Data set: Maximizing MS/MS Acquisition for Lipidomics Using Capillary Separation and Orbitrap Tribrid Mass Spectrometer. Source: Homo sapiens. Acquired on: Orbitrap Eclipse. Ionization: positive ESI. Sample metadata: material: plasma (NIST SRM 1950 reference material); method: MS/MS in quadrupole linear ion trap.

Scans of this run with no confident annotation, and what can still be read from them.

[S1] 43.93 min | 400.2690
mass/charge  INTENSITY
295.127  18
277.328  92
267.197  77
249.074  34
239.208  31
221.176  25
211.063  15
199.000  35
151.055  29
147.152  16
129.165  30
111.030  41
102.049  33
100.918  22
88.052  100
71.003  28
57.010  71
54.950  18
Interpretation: Ion formula probably C21H38NO6+. Some main peaks are unassigned, so the spectrum may be mixed.

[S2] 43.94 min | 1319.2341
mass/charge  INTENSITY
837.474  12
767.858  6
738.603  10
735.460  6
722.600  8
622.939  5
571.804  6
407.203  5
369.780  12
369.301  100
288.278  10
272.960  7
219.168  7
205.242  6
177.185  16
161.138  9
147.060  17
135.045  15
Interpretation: Tentatively the lipid CE 18:1 (C45H78O2, [2M+NH4]+). Another ion of the same compound would help confirm this.
Peak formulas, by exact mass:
- 369.301 C25H39NO+•

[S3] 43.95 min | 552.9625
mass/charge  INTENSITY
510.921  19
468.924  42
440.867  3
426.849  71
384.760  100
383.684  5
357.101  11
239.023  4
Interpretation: Reads as inorganic or metal-containing ion.

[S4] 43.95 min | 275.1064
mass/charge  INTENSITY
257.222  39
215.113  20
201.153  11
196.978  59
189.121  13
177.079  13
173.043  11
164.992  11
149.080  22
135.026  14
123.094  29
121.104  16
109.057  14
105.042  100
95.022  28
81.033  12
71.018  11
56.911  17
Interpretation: Formula: undetermined. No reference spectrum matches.

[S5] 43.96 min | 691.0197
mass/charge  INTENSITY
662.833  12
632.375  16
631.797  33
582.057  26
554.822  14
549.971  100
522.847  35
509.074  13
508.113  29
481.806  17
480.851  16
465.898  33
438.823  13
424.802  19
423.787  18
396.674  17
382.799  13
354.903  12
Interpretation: Reads as inorganic or metal-containing ion.

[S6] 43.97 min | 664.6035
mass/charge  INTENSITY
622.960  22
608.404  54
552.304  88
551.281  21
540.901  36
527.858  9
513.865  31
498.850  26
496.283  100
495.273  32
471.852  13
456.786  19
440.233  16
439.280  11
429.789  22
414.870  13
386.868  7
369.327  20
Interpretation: Ion formula C43H79NNaO2+; adduct and structure open. Another ion of the same compound would help confirm this. Some main peaks are unassigned, so the spectrum may be mixed.

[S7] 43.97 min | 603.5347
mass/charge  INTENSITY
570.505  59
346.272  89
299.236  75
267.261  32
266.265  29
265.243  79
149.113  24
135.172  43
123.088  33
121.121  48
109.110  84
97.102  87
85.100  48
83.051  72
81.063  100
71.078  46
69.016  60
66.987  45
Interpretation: Ion formula C39H71O4+; adduct and structure open. This scan alone may not settle the call. Some main peaks are unassigned, so the spectrum may be mixed.

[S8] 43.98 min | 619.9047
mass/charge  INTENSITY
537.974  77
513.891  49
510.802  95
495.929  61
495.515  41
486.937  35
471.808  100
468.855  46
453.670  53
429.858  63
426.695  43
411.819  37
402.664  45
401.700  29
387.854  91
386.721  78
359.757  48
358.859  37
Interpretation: Reads as inorganic or metal-containing ion.

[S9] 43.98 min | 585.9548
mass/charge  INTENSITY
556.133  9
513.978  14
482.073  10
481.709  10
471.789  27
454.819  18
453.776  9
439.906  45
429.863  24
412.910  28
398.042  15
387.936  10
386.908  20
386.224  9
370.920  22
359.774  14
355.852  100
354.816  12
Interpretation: Reads as inorganic or metal-containing ion.

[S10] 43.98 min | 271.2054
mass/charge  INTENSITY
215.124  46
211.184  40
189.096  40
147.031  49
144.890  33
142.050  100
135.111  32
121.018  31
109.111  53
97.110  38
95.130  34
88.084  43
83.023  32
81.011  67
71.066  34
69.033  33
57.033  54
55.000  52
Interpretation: Neutral losses: C2H4O2 to 211.184. Formula: undetermined. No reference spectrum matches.

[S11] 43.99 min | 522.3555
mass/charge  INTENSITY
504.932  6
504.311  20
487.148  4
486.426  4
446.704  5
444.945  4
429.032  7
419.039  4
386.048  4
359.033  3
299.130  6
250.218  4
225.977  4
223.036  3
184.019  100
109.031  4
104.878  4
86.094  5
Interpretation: Ion formula probably C26H53NO7P+. This scan alone may not settle the call. Some main peaks are unassigned, so the spectrum may be mixed.

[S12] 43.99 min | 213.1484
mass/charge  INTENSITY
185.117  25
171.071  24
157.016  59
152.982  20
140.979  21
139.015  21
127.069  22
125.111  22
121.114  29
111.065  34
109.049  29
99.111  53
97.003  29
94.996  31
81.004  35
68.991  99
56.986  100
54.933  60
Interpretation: Neutral losses: C2H4 to 185.117. Formula: undetermined. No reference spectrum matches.

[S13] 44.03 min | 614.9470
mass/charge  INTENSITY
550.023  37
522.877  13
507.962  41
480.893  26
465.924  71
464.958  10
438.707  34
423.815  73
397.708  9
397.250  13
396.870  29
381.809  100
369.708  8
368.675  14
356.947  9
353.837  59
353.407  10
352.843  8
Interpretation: Reads as inorganic or metal-containing ion.

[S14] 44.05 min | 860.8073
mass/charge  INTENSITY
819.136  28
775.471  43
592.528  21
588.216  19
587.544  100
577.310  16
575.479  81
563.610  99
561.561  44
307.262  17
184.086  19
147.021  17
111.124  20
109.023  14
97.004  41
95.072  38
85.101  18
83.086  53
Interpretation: Ion formula probably C55H106NO5+.

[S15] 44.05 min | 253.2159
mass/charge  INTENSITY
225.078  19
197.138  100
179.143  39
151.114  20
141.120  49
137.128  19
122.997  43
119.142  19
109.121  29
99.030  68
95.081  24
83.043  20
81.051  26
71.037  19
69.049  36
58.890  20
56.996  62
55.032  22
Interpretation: Formula: undetermined. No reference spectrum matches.

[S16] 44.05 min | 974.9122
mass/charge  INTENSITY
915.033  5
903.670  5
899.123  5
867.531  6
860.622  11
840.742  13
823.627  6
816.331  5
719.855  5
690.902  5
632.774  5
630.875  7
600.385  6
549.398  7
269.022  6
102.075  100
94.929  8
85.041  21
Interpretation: Ion formula probably C62H120NO6+.

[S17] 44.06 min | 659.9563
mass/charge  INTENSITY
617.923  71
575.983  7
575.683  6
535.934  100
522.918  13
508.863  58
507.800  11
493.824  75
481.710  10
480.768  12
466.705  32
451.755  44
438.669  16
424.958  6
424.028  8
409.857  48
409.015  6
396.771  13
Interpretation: Reads as inorganic or metal-containing ion.

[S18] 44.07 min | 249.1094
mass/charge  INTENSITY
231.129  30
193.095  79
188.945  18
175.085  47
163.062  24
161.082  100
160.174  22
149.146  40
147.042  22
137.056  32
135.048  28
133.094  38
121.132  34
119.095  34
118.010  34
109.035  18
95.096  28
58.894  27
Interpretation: Formula: undetermined. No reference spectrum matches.

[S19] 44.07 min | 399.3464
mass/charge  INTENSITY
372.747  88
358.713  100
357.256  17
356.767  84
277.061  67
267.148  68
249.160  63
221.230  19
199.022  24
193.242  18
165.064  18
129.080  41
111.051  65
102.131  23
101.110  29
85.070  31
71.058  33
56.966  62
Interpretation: Ion formula probably C24H47O4+. This scan alone may not settle the call. Some main peaks are unassigned, so the spectrum may be mixed.

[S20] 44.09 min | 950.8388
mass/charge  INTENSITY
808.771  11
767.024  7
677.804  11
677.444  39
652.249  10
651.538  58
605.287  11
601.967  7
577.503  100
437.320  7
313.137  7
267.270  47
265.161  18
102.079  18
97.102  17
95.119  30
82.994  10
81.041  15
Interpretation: Ion formula probably C58H112NO8+.

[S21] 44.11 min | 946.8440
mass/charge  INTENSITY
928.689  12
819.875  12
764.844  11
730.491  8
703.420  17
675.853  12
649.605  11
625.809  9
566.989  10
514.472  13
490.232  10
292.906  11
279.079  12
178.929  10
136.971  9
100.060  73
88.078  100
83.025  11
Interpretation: Ion formula probably C59H112NO7+. Another ion of the same compound would help confirm this. Some main peaks are unassigned, so the spectrum may be mixed.

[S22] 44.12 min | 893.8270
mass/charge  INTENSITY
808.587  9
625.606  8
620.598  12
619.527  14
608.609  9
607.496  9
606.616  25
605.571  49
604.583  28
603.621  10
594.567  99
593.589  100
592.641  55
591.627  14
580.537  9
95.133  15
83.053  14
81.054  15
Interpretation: Ion formula probably C55H109N2O6+. Another ion of the same compound would help confirm this.

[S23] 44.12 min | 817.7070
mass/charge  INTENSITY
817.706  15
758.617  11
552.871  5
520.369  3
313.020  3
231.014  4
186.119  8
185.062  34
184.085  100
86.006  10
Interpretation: Tentatively the lipid SM 42:1;O2 (C47H95N2O6P, [M+H]+). What was isolated is the M+2 isotope of that ion.

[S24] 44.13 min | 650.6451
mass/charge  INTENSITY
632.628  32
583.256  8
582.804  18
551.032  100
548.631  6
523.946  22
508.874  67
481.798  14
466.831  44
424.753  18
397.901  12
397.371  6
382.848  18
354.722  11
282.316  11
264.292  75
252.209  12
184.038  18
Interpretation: Ion formula probably C42H84NO3+. Some main peaks are unassigned, so the spectrum may be mixed.

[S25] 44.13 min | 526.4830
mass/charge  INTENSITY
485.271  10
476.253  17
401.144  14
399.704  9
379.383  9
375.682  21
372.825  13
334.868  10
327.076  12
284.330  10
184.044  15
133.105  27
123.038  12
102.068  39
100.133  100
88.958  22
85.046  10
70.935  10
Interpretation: Ion formula probably C32H64NO4+. This scan alone may not settle the call.
